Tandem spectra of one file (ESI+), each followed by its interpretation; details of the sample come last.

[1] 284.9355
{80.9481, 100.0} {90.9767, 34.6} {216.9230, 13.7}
Likely inorganic or metal-containing ion. (p = 0.80). Retention 0.6 min.

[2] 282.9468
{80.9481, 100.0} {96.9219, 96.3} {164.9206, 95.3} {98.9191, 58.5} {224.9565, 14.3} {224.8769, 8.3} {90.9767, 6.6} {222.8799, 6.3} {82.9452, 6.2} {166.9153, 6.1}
Likely inorganic or metal-containing ion. (p = 0.80). Retention 0.6 min.

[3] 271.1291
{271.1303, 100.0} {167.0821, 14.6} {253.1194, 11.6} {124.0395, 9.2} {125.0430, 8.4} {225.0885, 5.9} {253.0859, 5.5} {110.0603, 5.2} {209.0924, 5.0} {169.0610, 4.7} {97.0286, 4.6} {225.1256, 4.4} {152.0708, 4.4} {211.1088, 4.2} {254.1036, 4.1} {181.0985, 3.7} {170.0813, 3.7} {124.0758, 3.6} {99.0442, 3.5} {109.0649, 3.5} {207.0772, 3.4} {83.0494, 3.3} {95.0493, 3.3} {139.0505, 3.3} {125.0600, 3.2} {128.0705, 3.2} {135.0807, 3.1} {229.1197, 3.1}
C12H19N2O5+; most likely C12H18N2O5 as [M+H]+. No structure assigned. A better scan would help confirm this. (p = 0.72). Retention 0.9 min.
Peak assignments: 83.0494 = C5H7O+; 95.0493 = C6H7O+; 97.0286 = C5H5O2+; 99.0442 = C5H7O2+; 109.0649 = C7H9O+; 110.0603 = C6H8NO+; 124.0395 = C6H6NO2+; 124.0758 = C7H10NO+; 125.0600 = C7H9O2+; 128.0705 = C6H10NO2+; 135.0807 = C9H11O+; 139.0505 = C6H7N2O2+; 152.0708 = C8H10NO2+; 167.0821 = C8H11N2O2+; 169.0610 = C7H9N2O3+; 170.0813 = C8H12NO3+; 207.0772 = C10H11N2O3+; 209.0924 = C10H13N2O3+; 211.1088 = C10H15N2O3+; 271.1303 = C12H19N2O5+ (precursor)

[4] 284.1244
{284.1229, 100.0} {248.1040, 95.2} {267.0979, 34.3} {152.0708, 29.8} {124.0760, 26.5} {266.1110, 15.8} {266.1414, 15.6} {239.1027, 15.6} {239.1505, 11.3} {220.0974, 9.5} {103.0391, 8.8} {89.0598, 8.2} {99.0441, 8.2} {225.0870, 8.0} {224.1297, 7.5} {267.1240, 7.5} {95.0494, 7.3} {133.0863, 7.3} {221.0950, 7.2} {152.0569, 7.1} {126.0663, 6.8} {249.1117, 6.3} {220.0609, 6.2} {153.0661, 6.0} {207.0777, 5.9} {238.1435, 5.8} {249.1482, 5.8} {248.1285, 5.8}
C12H18N3O5+; most likely C12H17N3O5 as [M+H]+. No structure assigned. (p = 0.79). Retention 1.0 min.
Peak assignments: 89.0598 = C4H9O2+; 95.0494 = C6H7O+; 99.0441 = C5H7O2+; 103.0391 = C4H7O3+; 124.0760 = C7H10NO+; 126.0663 = C5H8N3O+; 133.0863 = C6H13O3+; 152.0708 = C8H10NO2+; 153.0661 = C7H9N2O2+; 220.0609 = C11H10NO4+; 225.0870 = C10H13N2O4+; 239.1027 = C11H15N2O4+; 248.1040 = C12H14N3O3+; 267.0979 = C12H15N2O5+; 284.1229 = C12H18N3O5+ (precursor)

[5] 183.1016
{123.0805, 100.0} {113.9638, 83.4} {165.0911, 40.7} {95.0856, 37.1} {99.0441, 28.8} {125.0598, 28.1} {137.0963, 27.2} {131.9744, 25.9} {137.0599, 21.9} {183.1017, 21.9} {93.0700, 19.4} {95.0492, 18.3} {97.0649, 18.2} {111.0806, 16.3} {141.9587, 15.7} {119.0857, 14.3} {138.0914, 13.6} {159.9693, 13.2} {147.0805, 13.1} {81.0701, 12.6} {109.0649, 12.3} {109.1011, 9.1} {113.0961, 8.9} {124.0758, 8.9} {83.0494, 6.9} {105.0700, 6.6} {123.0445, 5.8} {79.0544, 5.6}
C10H15O3+; most likely C10H14O3 as [M+H]+. No structure assigned. (p = 0.81). Retention 2.6 min.
Peak assignments: 79.0544 = C6H7+; 81.0701 = C6H9+; 83.0494 = C5H7O+; 93.0700 = C7H9+; 95.0492 = C6H7O+; 95.0856 = C7H11+; 97.0649 = C6H9O+; 99.0441 = C5H7O2+; 105.0700 = C8H9+; 109.0649 = C7H9O+; 109.1011 = C8H13+; 111.0806 = C7H11O+; 113.0961 = C7H13O+; 119.0857 = C9H11+; 123.0445 = C7H7O2+; 123.0805 = C8H11O+; 125.0598 = C7H9O2+; 137.0599 = C8H9O2+; 137.0963 = C9H13O+; 147.0805 = C10H11O+; 165.0911 = C10H13O2+; 183.1017 = C10H15O3+ (precursor)

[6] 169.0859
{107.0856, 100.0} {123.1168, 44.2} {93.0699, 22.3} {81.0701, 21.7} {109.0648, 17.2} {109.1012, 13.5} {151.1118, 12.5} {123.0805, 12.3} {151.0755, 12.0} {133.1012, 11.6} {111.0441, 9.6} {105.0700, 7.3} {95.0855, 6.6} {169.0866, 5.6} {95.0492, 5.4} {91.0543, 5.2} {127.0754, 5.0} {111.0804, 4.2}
C9H13O3+; most likely C9H12O3 as [M+H]+. No structure assigned. (p = 0.79). Retention 3.8 min.
Peak assignments: 81.0701 = C6H9+; 91.0543 = C7H7+; 93.0699 = C7H9+; 95.0492 = C6H7O+; 95.0855 = C7H11+; 105.0700 = C8H9+; 107.0856 = C8H11+; 109.0648 = C7H9O+; 111.0441 = C6H7O2+; 111.0804 = C7H11O+; 123.0805 = C8H11O+; 127.0754 = C7H11O2+; 151.0755 = C9H11O2+; 169.0866 = C9H13O3+ (precursor)

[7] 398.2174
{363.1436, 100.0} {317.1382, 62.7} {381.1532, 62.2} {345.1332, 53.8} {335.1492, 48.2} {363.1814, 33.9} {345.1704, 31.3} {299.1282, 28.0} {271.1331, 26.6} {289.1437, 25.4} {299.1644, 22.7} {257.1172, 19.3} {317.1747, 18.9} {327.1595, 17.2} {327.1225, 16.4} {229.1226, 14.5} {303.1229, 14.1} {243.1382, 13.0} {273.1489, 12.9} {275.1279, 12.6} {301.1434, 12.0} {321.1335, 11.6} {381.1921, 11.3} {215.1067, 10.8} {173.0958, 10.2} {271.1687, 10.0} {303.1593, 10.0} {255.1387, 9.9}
C20H32NO7+; most likely C20H28O7 as [M+NH4]+. No structure assigned. (p = 0.95). Retention 5.2 min.
Peak assignments: 173.0958 = C12H13O+; 215.1067 = C14H15O2+; 255.1387 = C17H19O2+; 271.1331 = C17H19O3+; 271.1687 = C18H23O2+; 273.1489 = C17H21O3+; 289.1437 = C17H21O4+; 299.1282 = C18H19O4+; 299.1644 = C19H23O3+; 301.1434 = C18H21O4+; 303.1229 = C17H19O5+; 303.1593 = C18H23O4+; 317.1382 = C18H21O5+; 317.1747 = C19H25O4+; 321.1335 = C17H21O6+; 327.1595 = C20H23O4+; 335.1492 = C18H23O6+; 345.1704 = C20H25O5+; 363.1814 = C20H27O6+; 381.1921 = C20H29O7+

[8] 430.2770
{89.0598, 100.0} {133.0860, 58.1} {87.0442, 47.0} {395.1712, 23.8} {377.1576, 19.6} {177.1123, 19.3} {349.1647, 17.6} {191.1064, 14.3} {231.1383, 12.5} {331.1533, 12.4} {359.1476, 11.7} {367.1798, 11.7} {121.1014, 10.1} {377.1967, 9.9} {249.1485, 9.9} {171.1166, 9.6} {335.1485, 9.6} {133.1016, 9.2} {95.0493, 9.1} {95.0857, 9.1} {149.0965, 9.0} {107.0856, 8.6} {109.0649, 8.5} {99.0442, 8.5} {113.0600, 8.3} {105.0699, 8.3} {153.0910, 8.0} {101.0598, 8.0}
Fragments with one fitting formula: 171.1166 C13H15+, 153.0910 C9H13O2+, 149.0965 C10H13O+, 133.1016 C10H13+, 133.0860 C6H13O3+, 121.1014 C9H13+, 113.0600 C6H9O2+, 109.0649 C7H9O+, 107.0856 C8H11+, 105.0699 C8H9+, 101.0598 C5H9O2+, 99.0442 C5H7O2+, 95.0857 C7H11+, 95.0493 C6H7O+, 89.0598 C4H9O2+, 87.0442 C4H7O2+. Commonly read as 133.0860 (polyethylene glycol unit), 89.0598 (polyethylene glycol unit), though other structures fit. Retention 6.1 min.

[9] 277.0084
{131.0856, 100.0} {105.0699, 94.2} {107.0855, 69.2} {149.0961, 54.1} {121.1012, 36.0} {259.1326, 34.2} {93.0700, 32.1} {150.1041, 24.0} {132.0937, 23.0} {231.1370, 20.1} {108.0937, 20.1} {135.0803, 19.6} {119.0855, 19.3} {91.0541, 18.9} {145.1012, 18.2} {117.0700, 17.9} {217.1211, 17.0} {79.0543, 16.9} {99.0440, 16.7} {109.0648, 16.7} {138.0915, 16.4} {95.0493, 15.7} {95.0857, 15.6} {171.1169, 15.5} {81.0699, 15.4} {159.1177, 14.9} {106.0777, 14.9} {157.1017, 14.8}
Unassigned. Retention 6.1 min.

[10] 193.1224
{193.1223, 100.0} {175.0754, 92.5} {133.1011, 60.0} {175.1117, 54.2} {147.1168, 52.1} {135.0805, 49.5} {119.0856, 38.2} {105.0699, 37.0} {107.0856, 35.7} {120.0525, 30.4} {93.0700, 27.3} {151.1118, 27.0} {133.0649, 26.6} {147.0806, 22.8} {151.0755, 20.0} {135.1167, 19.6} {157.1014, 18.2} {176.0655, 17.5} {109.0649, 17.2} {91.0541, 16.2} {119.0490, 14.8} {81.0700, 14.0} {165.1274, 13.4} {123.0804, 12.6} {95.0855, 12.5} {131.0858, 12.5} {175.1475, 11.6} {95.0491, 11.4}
Ion formula C12H17O2+; adduct and structure open. (p = 1.00). Retention 6.6 min.
Peak assignments: 81.0700 = C6H9+; 91.0541 = C7H7+; 93.0700 = C7H9+; 95.0491 = C6H7O+; 95.0855 = C7H11+; 105.0699 = C8H9+; 107.0856 = C8H11+; 109.0649 = C7H9O+; 119.0490 = C8H7O+; 119.0856 = C9H11+; 123.0804 = C8H11O+; 131.0858 = C10H11+; 133.0649 = C9H9O+; 133.1011 = C10H13+; 135.0805 = C9H11O+; 135.1167 = C10H15+; 147.0806 = C10H11O+; 147.1168 = C11H15+; 151.0755 = C9H11O2+; 151.1118 = C10H15O+; 157.1014 = C12H13+; 165.1274 = C11H17O+; 175.1117 = C12H15O+; 193.1223 = C12H17O2+ (precursor)

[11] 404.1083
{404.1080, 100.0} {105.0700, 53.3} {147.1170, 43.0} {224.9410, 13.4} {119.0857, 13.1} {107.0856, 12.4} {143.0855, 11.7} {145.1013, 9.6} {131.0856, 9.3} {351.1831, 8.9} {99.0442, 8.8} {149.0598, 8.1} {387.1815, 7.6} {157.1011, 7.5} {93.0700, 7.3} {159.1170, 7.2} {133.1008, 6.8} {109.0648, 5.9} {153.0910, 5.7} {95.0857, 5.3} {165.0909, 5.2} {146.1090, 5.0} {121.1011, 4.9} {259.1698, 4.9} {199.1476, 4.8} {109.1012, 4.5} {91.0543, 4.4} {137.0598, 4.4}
Fragments with one fitting formula: 159.1170 C12H15+, 157.1011 C12H13+, 153.0910 C9H13O2+, 147.1170 C11H15+, 145.1013 C11H13+, 143.0855 C11H11+, 137.0598 C8H9O2+, 133.1008 C10H13+, 131.0856 C10H11+, 121.1011 C9H13+, 119.0857 C9H11+, 109.1012 C8H13+, 109.0648 C7H9O+, 107.0856 C8H11+, 105.0700 C8H9+, 99.0442 C5H7O2+, 95.0857 C7H11+, 93.0700 C7H9+, 91.0543 C7H7+. Tentative formulas, best first: C21H23ClNO3S+, score 0.19; C20H23NO4PS+, score 0.14. Retention 6.7 min.

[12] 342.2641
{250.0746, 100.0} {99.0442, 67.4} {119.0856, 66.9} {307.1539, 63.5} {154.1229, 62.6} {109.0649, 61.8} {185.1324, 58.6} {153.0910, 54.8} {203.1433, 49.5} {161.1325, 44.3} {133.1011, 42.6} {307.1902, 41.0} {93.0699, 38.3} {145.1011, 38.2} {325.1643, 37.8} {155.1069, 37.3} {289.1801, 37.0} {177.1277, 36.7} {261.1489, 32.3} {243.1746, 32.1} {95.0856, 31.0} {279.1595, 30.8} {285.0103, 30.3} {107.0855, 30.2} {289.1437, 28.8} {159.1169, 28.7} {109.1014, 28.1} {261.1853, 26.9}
Ion formula probably C19H36NO4+. This ion alone may not settle the call. (p = 0.86). Retention 6.9 min.
Peak assignments: 93.0699 = C7H9+; 95.0856 = C7H11+; 99.0442 = C5H7O2+; 107.0855 = C8H11+; 109.0649 = C7H9O+; 109.1014 = C8H13+; 119.0856 = C9H11+; 133.1011 = C10H13+; 145.1011 = C11H13+; 153.0910 = C9H13O2+; 154.1229 = C9H16NO+; 155.1069 = C9H15O2+; 159.1169 = C12H15+; 161.1325 = C12H17+; 177.1277 = C12H17O+; 185.1324 = C14H17+; 243.1746 = C17H23O+; 261.1853 = C17H25O2+

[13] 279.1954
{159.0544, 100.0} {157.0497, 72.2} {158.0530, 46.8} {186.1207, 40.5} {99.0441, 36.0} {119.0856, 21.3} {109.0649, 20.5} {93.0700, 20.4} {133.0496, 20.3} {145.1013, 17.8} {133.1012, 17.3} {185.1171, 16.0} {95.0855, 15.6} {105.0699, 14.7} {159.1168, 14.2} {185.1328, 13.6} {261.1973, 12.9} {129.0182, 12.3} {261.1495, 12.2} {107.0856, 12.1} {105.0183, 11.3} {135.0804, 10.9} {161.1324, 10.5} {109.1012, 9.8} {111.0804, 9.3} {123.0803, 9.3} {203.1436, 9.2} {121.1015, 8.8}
Ion formula C17H27O3+; adduct and structure open. This ion alone may not settle the call. Some main peaks are unassigned, so the spectrum may be mixed. Retention 7.0 min.

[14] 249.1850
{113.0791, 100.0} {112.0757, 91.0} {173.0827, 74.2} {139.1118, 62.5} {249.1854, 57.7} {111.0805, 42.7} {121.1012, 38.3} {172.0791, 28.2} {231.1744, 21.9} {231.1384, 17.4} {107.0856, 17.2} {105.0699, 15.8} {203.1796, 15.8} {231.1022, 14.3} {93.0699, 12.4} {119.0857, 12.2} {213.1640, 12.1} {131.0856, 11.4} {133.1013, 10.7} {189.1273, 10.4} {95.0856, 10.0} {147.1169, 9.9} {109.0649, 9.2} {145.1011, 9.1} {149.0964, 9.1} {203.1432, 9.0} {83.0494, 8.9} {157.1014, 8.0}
Ion formula probably C16H25O2+. Retention 7.6 min.

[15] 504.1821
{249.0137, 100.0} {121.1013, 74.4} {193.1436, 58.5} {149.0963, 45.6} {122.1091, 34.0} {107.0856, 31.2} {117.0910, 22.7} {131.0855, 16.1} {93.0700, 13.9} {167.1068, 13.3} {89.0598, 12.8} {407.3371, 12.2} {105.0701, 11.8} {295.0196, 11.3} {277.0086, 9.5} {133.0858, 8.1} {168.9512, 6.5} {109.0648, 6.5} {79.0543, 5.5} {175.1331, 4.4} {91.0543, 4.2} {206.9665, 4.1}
Fragments with one fitting formula: 167.1068 C10H15O2+, 149.0963 C10H13O+, 133.0858 C6H13O3+, 131.0855 C10H11+, 121.1013 C9H13+, 117.0910 C6H13O2+, 109.0648 C7H9O+, 107.0856 C8H11+, 105.0701 C8H9+, 93.0700 C7H9+, 89.0598 C4H9O2+, 79.0543 C6H7+. Tentative formulas, best first: C20H30N3O12+, score 0.20. Retention 9.0 min.

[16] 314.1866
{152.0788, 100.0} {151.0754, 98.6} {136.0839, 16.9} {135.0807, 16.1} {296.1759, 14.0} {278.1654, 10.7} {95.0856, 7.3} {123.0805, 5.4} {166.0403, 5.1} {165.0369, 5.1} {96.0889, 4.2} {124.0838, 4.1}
Mass differences fit H2O to 296.1759, 2 H2O to 278.1654. Fragments with one fitting formula: 151.0754 C9H11O2+, 135.0807 C9H11O+, 123.0805 C8H11O+, 95.0856 C7H11+. Retention 9.4 min.

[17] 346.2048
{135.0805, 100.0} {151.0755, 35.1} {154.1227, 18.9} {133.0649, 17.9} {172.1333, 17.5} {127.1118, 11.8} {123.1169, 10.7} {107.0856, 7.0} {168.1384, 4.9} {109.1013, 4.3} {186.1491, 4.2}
C17H32NO4S+; most likely C17H28O4S as [M+NH4]+. No structure assigned. A better scan would help confirm this. (p = 0.79). Retention 9.8 min.
Peak assignments: 107.0856 = C8H11+; 109.1013 = C8H13+; 123.1169 = C9H15+; 127.1118 = C8H15O+; 133.0649 = C9H9O+; 135.0805 = C9H11O+; 151.0755 = C9H11O2+; 154.1227 = C9H16NO+; 168.1384 = C10H18NO+; 172.1333 = C9H18NO2+; 186.1491 = C10H20NO2+

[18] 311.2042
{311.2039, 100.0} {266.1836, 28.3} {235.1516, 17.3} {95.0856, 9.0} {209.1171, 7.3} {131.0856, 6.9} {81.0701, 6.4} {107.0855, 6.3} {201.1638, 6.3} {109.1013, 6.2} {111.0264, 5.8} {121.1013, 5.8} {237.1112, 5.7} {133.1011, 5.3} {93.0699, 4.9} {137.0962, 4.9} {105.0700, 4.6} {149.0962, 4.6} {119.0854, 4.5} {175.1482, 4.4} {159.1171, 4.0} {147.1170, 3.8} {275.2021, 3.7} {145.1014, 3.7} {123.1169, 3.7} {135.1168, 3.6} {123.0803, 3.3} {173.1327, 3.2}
Ion formula probably C17H28NO4+. What was isolated is the M+1 isotope of that ion. (p = 0.70). Retention 9.8 min.

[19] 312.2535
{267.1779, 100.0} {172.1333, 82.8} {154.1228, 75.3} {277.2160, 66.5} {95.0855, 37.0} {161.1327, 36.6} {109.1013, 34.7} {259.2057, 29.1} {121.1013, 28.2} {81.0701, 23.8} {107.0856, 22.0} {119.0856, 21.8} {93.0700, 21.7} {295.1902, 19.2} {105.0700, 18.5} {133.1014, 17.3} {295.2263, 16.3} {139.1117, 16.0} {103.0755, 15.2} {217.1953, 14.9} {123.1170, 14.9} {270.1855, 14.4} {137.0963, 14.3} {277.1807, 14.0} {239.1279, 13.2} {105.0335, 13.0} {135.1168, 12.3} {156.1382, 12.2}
Ion formula C18H34NO3+; adduct and structure open. (p = 1.00). Retention 10.0 min.
Peak assignments: 81.0701 = C6H9+; 93.0700 = C7H9+; 95.0855 = C7H11+; 103.0755 = C5H11O2+; 105.0335 = C7H5O+; 105.0700 = C8H9+; 107.0856 = C8H11+; 109.1013 = C8H13+; 119.0856 = C9H11+; 121.1013 = C9H13+; 123.1170 = C9H15+; 133.1014 = C10H13+; 135.1168 = C10H15+; 137.0963 = C9H13O+; 139.1117 = C9H15O+; 154.1228 = C9H16NO+; 156.1382 = C9H18NO+; 161.1327 = C12H17+; 172.1333 = C9H18NO2+; 217.1953 = C16H25+; 259.2057 = C18H27O+; 277.2160 = C18H29O2+; 295.2263 = C18H31O3+

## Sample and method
Source given for the study: environmental samples
MS platform: Q Exactive
Preparation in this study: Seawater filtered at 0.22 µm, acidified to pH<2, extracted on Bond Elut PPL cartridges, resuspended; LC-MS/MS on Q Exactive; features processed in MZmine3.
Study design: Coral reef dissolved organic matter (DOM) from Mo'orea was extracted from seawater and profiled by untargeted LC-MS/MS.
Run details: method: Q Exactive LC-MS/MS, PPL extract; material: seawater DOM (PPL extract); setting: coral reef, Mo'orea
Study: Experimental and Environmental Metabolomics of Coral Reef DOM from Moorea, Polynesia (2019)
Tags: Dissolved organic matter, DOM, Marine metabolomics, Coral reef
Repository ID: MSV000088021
